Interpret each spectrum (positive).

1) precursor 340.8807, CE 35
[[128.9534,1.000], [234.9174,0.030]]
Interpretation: Reads as inorganic or metal-containing ion. (p = 0.65). Retention time: 8 s.

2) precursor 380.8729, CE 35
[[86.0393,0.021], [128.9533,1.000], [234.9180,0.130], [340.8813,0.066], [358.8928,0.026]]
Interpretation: Reads as inorganic or metal-containing ion. (p = 0.80). Retention time: 25 s.

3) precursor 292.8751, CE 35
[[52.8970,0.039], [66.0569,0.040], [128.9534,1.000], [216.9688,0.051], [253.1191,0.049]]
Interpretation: Reads as inorganic or metal-containing ion. (p = 0.65). Retention time: 49 s.

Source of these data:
Organism: Mus musculus
MS platform: Thermo Q Exactive Orbitrap
Method: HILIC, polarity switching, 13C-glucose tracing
Genotype: wild type
Material: placenta
Sample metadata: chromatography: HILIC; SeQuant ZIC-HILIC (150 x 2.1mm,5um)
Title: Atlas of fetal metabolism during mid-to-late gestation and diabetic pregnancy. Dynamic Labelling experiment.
